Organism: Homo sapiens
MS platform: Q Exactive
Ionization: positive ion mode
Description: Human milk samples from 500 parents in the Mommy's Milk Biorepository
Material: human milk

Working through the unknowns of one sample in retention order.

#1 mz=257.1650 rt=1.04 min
- top (60-100%): 182.0966 [C13H12N+ loss of C3H9NO]
- mid (5-25%): 104.1070 [C5H14NO+],167.0732 [C12H9N+•],183.1000
Interpretation: Tentatively N-methyl-2-(1-phenyl-1-pyridin-2-ylethoxy)ethanamine, CNCCOC(C)(c1ccccc1)c1ccccn1 (C16H20N2O, [M+H]+).
Possible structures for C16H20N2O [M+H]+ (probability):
- N-methyl-2-(1-phenyl-1-pyridin-2-ylethoxy)ethanamine, CNCCOC(C)(c1ccccc1)c1ccccn1: 51%
- CC(OCCCN)(c1ccccc1)c1ccccn1 (in silico): 3%
- not listed: 46%

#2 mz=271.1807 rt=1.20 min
- top (60-100%): 182.0966 [C13H12N+ from *C(C)(c1ccccc1)c1ccccn1]
- mid (5-25%): 90.0914 [C4H12NO+ from *OCCN(C)C],167.0731,183.0999
- low (0-5%): 58.0656,271.1804 [C17H23N2O+ precursor]
Interpretation: [M+H]+ of C17H22N2O, probably Doxylamine, CN(C)CCOC(C)(c1ccccc1)c1ccccn1.
Possible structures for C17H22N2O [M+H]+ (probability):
- Doxylamine, CN(C)CCOC(C)(c1ccccc1)c1ccccn1: 87%
- not listed: 13%

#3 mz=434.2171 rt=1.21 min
- top (60-100%): 258.1853 [C17H24NO+]
- high (25-60%): 434.2174 [C23H32NO7+ precursor]
- mid (5-25%): 59.0818,71.0302,71.0859 [C5H11+],89.0600 [C4H9O2+],102.0915 [C5H12NO+],105.9699,202.1071 [C9H16NO4+],279.7654,309.8828
Interpretation: Tentatively dextrorphan O-glucuronide, CN1CCC23CCCCC2C1Cc1ccc(OC2OC(C(=O)O)C(O)C(O)C2O)cc13 or a related isomer (C23H31NO7, [M+H]+).
Possible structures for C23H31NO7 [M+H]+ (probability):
- dextrorphan O-glucuronide, CN1CCC23CCCCC2C1Cc1ccc(OC2OC(C(=O)O)C(O)C(O)C2O)cc13: 60%
- not listed: 40%

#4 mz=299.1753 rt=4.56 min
- top (60-100%): 106.0653 [C7H8N+]
- mid (5-25%): 50.9240,55.0548 [C4H7+],67.0547 [C5H7+],81.0702 [C6H9+],89.0598,91.8899,95.0857 [C7H11+],109.1013 [C8H13+],118.0543,127.9100,133.0861,152.9677
Interpretation: Ion formula probably C18H23N2O2+.

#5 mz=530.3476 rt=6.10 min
- top (60-100%): 133.1012 [C10H13+]
- high (25-60%): 149.0962 [C10H13O+]
- mid (5-25%): 85.0650 [C5H9O+],111.0805 [C7H11O+],134.1046,153.0912 [C9H13O2+],171.1016 [C9H15O3+],189.1122 [C9H17O4+]
- low (0-5%): 57.0705 [C4H9+],67.0546,69.0338,69.0703,73.0288,79.0544,81.0702,85.0286,91.0543 [C7H7+],95.0856,97.1014,99.0805,105.0007,109.0650,125.0959,127.0756 [C7H11O2+],130.8642,151.0225,411.0716,456.7222
Interpretation: Ion formula probably C31H48NO6+.
